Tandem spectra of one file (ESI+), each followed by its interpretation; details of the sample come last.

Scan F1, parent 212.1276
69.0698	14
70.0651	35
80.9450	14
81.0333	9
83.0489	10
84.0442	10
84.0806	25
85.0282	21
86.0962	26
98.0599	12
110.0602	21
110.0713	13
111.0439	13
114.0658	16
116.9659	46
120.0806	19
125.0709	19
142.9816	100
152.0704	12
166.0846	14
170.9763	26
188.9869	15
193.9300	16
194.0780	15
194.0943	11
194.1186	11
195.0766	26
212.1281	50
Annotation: Ion formula C11H18NO3+; adduct and structure open. Another ion of the same compound would help confirm this. RT 71 s.

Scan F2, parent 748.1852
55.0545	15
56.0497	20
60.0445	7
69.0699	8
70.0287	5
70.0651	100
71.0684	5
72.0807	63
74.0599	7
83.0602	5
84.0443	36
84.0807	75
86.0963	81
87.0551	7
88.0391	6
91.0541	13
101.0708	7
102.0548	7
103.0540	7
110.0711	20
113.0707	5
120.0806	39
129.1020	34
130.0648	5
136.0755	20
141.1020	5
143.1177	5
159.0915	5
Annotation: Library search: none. Formula: undetermined. By mass alone: 159.0915 C10H11N2+, 143.1177 C7H15N2O+, 141.1020 C7H13N2O+, 136.0755 C8H10NO+, 129.1020 C6H13N2O+, 120.0806 C8H10N+, 113.0707 C5H9N2O+, 110.0711 C5H8N3+, 103.0540 C8H7+, 102.0548 C4H8NO2+, 101.0708 C4H9N2O+, 91.0541 C7H7+, 88.0391 C3H6NO2+, 87.0551 C3H7N2O+, 86.0963 C5H12N+, 84.0807 C5H10N+, 84.0443 C4H6NO+, 83.0602 C4H7N2+, 74.0599 C3H8NO+, 72.0807 C4H10N+, 70.0651 C4H8N+, 69.0699 C5H9+, 60.0445 C2H6NO+, 56.0497 C3H6N+, 55.0545 C4H7+. Possible markers: 136.0755 (tyrosine immonium), 120.0806 (phenylalanine immonium), 110.0711 (histidine immonium). RT 148 s.

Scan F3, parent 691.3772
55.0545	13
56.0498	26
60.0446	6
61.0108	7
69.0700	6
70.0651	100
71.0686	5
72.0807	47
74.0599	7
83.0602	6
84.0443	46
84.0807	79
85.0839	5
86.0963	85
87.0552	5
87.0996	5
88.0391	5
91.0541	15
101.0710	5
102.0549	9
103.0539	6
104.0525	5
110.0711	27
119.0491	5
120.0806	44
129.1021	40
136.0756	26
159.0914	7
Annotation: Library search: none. Formula: undetermined. By mass alone: 159.0914 C10H11N2+, 136.0756 C8H10NO+, 129.1021 C6H13N2O+, 120.0806 C8H10N+, 110.0711 C5H8N3+, 103.0539 C8H7+, 102.0549 C4H8NO2+, 101.0710 C4H9N2O+, 91.0541 C7H7+, 88.0391 C3H6NO2+, 86.0963 C5H12N+, 84.0807 C5H10N+, 84.0443 C4H6NO+, 83.0602 C4H7N2+, 74.0599 C3H8NO+, 72.0807 C4H10N+, 70.0651 C4H8N+, 69.0700 C5H9+, 60.0446 C2H6NO+, 56.0498 C3H6N+, 55.0545 C4H7+. Possible markers: 136.0756 (tyrosine immonium), 120.0806 (phenylalanine immonium), 110.0711 (histidine immonium). RT 153 s.

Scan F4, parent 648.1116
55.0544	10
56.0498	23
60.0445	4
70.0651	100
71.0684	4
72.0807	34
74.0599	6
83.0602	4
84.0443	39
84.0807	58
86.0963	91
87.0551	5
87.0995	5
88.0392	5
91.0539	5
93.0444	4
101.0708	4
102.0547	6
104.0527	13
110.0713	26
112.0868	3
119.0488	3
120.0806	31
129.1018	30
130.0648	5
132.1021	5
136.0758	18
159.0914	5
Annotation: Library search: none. Formula: undetermined. By mass alone: 136.0758 C8H10NO+, 132.1021 C6H14NO2+, 130.0648 C9H8N+, 129.1018 C6H13N2O+, 120.0806 C8H10N+, 110.0713 C5H8N3+, 102.0547 C4H8NO2+, 86.0963 C5H12N+, 84.0807 C5H10N+, 84.0443 C4H6NO+, 74.0599 C3H8NO+, 72.0807 C4H10N+, 70.0651 C4H8N+, 56.0498 C3H6N+, 55.0544 C4H7+. Possible markers: 136.0758 (tyrosine immonium), 120.0806 (phenylalanine immonium), 110.0713 (histidine immonium). RT 152 s.

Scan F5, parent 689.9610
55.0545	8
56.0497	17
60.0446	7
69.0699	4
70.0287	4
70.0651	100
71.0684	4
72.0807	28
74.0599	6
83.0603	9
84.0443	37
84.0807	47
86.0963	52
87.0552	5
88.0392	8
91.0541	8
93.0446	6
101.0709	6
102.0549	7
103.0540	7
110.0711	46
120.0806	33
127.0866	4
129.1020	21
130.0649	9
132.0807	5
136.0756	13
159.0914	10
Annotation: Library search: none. Formula: undetermined. By mass alone: 159.0914 C10H11N2+, 136.0756 C8H10NO+, 130.0649 C9H8N+, 129.1020 C6H13N2O+, 120.0806 C8H10N+, 110.0711 C5H8N3+, 103.0540 C8H7+, 102.0549 C4H8NO2+, 101.0709 C4H9N2O+, 93.0446 C5H5N2+, 91.0541 C7H7+, 88.0392 C3H6NO2+, 87.0552 C3H7N2O+, 86.0963 C5H12N+, 84.0807 C5H10N+, 84.0443 C4H6NO+, 83.0603 C4H7N2+, 74.0599 C3H8NO+, 72.0807 C4H10N+, 70.0651 C4H8N+, 60.0446 C2H6NO+, 56.0497 C3H6N+, 55.0545 C4H7+. Possible markers: 120.0806 (phenylalanine immonium), 110.0711 (histidine immonium), 86.0963 (leucine or isoleucine immonium). RT 148 s.

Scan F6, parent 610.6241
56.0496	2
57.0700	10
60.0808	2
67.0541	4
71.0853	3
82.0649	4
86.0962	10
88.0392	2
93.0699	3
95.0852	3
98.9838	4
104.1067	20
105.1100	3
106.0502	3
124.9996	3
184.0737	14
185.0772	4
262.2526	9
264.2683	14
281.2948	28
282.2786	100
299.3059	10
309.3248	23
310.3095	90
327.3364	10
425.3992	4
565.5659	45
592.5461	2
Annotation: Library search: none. Formula candidates: C38H80N3O2+ (score 0.13, explains 79%). Precursor loses C2H7N to 565.5659. By mass alone: 104.1067 C5H14NO+, 86.0962 C5H12N+, 57.0700 C4H9+. Possible markers: 104.1067 (choline). RT 269 s.

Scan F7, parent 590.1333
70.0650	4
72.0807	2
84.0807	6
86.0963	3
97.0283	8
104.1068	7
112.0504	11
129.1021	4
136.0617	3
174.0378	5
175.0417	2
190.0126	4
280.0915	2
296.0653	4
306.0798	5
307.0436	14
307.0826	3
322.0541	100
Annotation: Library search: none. Formula: undetermined. By mass alone: 112.0504 C4H6N3O+, 104.1068 C5H14NO+, 97.0283 C5H5O2+, 84.0807 C5H10N+. RT 28 s.

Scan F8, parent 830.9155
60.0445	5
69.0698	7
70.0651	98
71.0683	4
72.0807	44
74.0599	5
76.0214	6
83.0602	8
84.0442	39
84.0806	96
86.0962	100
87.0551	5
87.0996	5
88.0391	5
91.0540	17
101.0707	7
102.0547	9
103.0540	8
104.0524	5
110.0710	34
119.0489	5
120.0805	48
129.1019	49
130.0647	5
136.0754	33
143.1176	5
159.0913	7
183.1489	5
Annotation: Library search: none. Formula: undetermined. By mass alone: 159.0913 C10H11N2+, 136.0754 C8H10NO+, 129.1019 C6H13N2O+, 120.0805 C8H10N+, 110.0710 C5H8N3+, 103.0540 C8H7+, 102.0547 C4H8NO2+, 101.0707 C4H9N2O+, 91.0540 C7H7+, 88.0391 C3H6NO2+, 87.0551 C3H7N2O+, 86.0962 C5H12N+, 84.0806 C5H10N+, 84.0442 C4H6NO+, 83.0602 C4H7N2+, 72.0807 C4H10N+, 70.0651 C4H8N+, 69.0698 C5H9+. Possible markers: 136.0754 (tyrosine immonium), 120.0805 (phenylalanine immonium), 110.0710 (histidine immonium). RT 152 s.

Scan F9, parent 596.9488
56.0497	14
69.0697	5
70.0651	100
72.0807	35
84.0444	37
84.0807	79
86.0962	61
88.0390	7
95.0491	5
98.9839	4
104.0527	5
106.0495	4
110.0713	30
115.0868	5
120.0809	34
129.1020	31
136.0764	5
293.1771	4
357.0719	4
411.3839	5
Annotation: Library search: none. Formula: undetermined. By mass alone: 129.1020 C6H13N2O+, 120.0809 C8H10N+, 115.0868 C5H11N2O+, 110.0713 C5H8N3+, 95.0491 C6H7O+, 88.0390 C3H6NO2+, 86.0962 C5H12N+, 84.0807 C5H10N+, 84.0444 C4H6NO+, 72.0807 C4H10N+, 70.0651 C4H8N+, 69.0697 C5H9+, 56.0497 C3H6N+. Possible markers: 120.0809 (phenylalanine immonium), 110.0713 (histidine immonium), 86.0962 (leucine or isoleucine immonium). RT 154 s.

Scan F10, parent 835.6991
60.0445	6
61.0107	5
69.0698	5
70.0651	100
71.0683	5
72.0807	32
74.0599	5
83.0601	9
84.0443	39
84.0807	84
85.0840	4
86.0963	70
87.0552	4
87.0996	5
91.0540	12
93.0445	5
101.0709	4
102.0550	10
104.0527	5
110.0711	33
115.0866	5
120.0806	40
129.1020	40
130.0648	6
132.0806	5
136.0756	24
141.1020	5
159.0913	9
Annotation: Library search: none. Formula: undetermined. By mass alone: 159.0913 C10H11N2+, 136.0756 C8H10NO+, 130.0648 C9H8N+, 129.1020 C6H13N2O+, 120.0806 C8H10N+, 110.0711 C5H8N3+, 102.0550 C4H8NO2+, 91.0540 C7H7+, 86.0963 C5H12N+, 84.0807 C5H10N+, 84.0443 C4H6NO+, 83.0601 C4H7N2+, 72.0807 C4H10N+, 70.0651 C4H8N+, 69.0698 C5H9+, 60.0445 C2H6NO+. Possible markers: 136.0756 (tyrosine immonium), 120.0806 (phenylalanine immonium), 110.0711 (histidine immonium). RT 357 s.

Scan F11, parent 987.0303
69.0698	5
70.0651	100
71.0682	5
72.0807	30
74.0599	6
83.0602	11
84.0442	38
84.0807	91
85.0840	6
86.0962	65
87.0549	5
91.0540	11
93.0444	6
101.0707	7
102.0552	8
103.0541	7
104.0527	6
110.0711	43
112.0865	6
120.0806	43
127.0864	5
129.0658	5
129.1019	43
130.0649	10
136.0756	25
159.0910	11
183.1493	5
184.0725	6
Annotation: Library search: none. Formula: undetermined. By mass alone: 159.0910 C10H11N2+, 136.0756 C8H10NO+, 130.0649 C9H8N+, 129.1019 C6H13N2O+, 129.0658 C5H9N2O2+, 120.0806 C8H10N+, 112.0865 C5H10N3+, 110.0711 C5H8N3+, 103.0541 C8H7+, 102.0552 C4H8NO2+, 101.0707 C4H9N2O+, 93.0444 C5H5N2+, 91.0540 C7H7+, 87.0549 C3H7N2O+, 86.0962 C5H12N+, 84.0807 C5H10N+, 84.0442 C4H6NO+, 83.0602 C4H7N2+, 74.0599 C3H8NO+, 72.0807 C4H10N+, 70.0651 C4H8N+. Possible markers: 136.0756 (tyrosine immonium), 120.0806 (phenylalanine immonium), 110.0711 (histidine immonium). RT 351 s.

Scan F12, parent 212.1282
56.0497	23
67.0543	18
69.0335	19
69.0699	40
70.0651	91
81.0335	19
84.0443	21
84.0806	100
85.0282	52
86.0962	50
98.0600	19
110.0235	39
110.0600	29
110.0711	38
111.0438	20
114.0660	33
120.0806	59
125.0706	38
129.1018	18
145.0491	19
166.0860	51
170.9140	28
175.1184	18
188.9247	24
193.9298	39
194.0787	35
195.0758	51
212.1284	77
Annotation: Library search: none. Formula candidates: C11H18NO3+ (score 0.54, explains 63%). If C11H18NO3+: main product ions: 166.0860 C9H12NO2+, 120.0806 C8H10N+, 111.0438 C6H7O2+, 110.0600 C6H8NO+, 110.0235 C5H4NO2+, 98.0600 C5H8NO+, 86.0962 C5H12N+, 85.0282 C4H5O2+, 84.0806 C5H10N+, 84.0443 C4H6NO+, 81.0335 C5H5O+, 70.0651 C4H8N+, 69.0699 C5H9+, 69.0335 C4H5O+, 67.0543 C5H7+, 56.0497 C3H6N+. Precursor loses C2H6O to 166.0860. RT 36 s.

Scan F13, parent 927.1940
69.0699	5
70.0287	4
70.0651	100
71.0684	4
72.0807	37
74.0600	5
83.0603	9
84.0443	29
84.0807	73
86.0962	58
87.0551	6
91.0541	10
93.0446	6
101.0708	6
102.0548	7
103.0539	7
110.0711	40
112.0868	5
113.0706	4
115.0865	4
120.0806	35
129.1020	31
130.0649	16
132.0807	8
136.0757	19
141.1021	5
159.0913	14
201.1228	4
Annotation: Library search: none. Formula: undetermined. By mass alone: 159.0913 C10H11N2+, 141.1021 C7H13N2O+, 136.0757 C8H10NO+, 132.0807 C9H10N+, 130.0649 C9H8N+, 129.1020 C6H13N2O+, 120.0806 C8H10N+, 112.0868 C5H10N3+, 110.0711 C5H8N3+, 103.0539 C8H7+, 102.0548 C4H8NO2+, 101.0708 C4H9N2O+, 93.0446 C5H5N2+, 91.0541 C7H7+, 87.0551 C3H7N2O+, 86.0962 C5H12N+, 84.0807 C5H10N+, 84.0443 C4H6NO+, 83.0603 C4H7N2+, 74.0600 C3H8NO+, 72.0807 C4H10N+, 70.0651 C4H8N+. Possible markers: 136.0757 (tyrosine immonium), 130.0649 (indole methylene), 120.0806 (phenylalanine immonium). RT 148 s.

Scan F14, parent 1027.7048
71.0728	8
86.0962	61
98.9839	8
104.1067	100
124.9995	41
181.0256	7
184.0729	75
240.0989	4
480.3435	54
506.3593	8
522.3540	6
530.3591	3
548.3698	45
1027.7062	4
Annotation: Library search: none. Formula: undetermined. By mass alone: 104.1067 C5H14NO+, 86.0962 C5H12N+. Possible markers: 104.1067 (choline). RT 180 s.

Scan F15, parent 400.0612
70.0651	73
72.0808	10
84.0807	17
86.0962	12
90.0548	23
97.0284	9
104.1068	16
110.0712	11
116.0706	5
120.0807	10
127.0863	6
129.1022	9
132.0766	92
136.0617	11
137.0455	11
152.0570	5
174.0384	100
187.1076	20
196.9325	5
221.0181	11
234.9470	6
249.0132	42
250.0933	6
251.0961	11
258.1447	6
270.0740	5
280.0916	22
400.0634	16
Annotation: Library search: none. Formula candidates: C11H16N5NaO8P+ (score 0.08, explains 95%). By mass alone: 137.0455 C5H5N4O+, 136.0617 C5H6N5+, 129.1022 C6H13N2O+, 127.0863 C6H11N2O+, 120.0807 C8H10N+, 116.0706 C5H10NO2+, 110.0712 C5H8N3+, 104.1068 C5H14NO+, 97.0284 C5H5O2+, 90.0548 C3H8NO2+, 86.0962 C5H12N+, 84.0807 C5H10N+, 72.0808 C4H10N+, 70.0651 C4H8N+. Possible markers: 104.1068 (choline), 84.0807 (lysine or pipecolate immonium), 70.0651 (proline immonium). RT 34 s.

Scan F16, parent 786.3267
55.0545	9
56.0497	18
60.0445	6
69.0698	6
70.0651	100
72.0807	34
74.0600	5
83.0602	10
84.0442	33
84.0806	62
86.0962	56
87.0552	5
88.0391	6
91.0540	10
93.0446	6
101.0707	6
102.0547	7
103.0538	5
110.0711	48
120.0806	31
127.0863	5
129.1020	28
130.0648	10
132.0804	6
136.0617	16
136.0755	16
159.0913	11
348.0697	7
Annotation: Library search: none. Formula: undetermined. By mass alone: 159.0913 C10H11N2+, 136.0755 C8H10NO+, 136.0617 C5H6N5+, 132.0804 C9H10N+, 130.0648 C9H8N+, 129.1020 C6H13N2O+, 127.0863 C6H11N2O+, 120.0806 C8H10N+, 110.0711 C5H8N3+, 102.0547 C4H8NO2+, 101.0707 C4H9N2O+, 93.0446 C5H5N2+, 91.0540 C7H7+, 88.0391 C3H6NO2+, 87.0552 C3H7N2O+, 86.0962 C5H12N+, 84.0806 C5H10N+, 84.0442 C4H6NO+, 83.0602 C4H7N2+, 74.0600 C3H8NO+, 72.0807 C4H10N+, 70.0651 C4H8N+, 69.0698 C5H9+, 60.0445 C2H6NO+, 56.0497 C3H6N+, 55.0545 C4H7+. Possible markers: 136.0755 (tyrosine immonium), 136.0617 (protonated adenine), 120.0806 (phenylalanine immonium). RT 147 s.

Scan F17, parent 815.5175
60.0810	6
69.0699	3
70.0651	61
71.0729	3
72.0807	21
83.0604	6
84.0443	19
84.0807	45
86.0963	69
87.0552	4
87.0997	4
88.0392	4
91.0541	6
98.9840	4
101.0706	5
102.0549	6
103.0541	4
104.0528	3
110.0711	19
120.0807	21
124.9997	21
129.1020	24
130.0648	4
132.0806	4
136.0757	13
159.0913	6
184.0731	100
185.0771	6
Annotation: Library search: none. Formula: undetermined. By mass alone: 159.0913 C10H11N2+, 136.0757 C8H10NO+, 129.1020 C6H13N2O+, 120.0807 C8H10N+, 110.0711 C5H8N3+, 102.0549 C4H8NO2+, 91.0541 C7H7+, 86.0963 C5H12N+, 84.0807 C5H10N+, 84.0443 C4H6NO+, 83.0604 C4H7N2+, 72.0807 C4H10N+, 70.0651 C4H8N+, 60.0810 C3H10N+. Possible markers: 120.0807 (phenylalanine immonium), 110.0711 (histidine immonium), 84.0807 (lysine or pipecolate immonium). RT 356 s.

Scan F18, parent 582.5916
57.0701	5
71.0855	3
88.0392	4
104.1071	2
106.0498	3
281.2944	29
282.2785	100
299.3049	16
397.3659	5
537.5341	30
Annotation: [M+NH4]+ of C36H72N2O2; a weak lead is N-[2-(hexadecanoylamino)ethyl]octadecanamide, CCCCCCCCCCCCCCCCCC(=O)NCCNC(=O)CCCCCCCCCCCCCCC or something close to it. RT 252 s.
Ranked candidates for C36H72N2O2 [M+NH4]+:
0.63 N-[2-(hexadecanoylamino)ethyl]octadecanamide, CCCCCCCCCCCCCCCCCC(=O)NCCNC(=O)CCCCCCCCCCCCCCC
0.37 something else
Peaks:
537.5341: C34H69N2O2+
299.3049: C18H39N2O+
282.2785: C18H36NO+
281.2944: C18H37N2+
57.0701: C4H9+

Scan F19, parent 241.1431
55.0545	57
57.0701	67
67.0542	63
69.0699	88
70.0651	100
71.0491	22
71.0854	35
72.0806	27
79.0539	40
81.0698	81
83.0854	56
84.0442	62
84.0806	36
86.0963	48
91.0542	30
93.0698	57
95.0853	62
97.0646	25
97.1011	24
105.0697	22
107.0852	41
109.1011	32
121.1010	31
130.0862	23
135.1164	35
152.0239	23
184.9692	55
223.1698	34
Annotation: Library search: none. Formula: undetermined. Precursor loses C5H8O4 to 109.1011, C6H10O4 to 95.0853. By mass alone: 135.1164 C10H15+, 121.1010 C9H13+, 109.1011 C8H13+, 107.0852 C8H11+, 105.0697 C8H9+, 97.1011 C7H13+, 97.0646 C6H9O+, 95.0853 C7H11+, 93.0698 C7H9+, 91.0542 C7H7+, 86.0963 C5H12N+, 84.0806 C5H10N+, 83.0854 C6H11+, 81.0698 C6H9+, 79.0539 C6H7+, 72.0806 C4H10N+, 71.0854 C5H11+, 71.0491 C4H7O+, 70.0651 C4H8N+, 69.0699 C5H9+, 67.0542 C5H7+, 57.0701 C4H9+, 55.0545 C4H7+. Possible markers: 91.0542 (benzyl or tropylium), 86.0963 (leucine or isoleucine immonium), 84.0806 (lysine or pipecolate immonium). RT 71 s.

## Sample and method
Sample origin: Mus musculus
Instrument: Q Exactive
Study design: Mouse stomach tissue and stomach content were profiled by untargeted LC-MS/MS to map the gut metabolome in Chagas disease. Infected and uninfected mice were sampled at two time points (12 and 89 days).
Sample metadata: time: 12 days; stomach position: left; method: C8 reverse phase, positive ESI, Q Exactive Plus, ddMS2; material: stomach tissue; health: uninfected
Project: Mice GIMap Stomach Positive
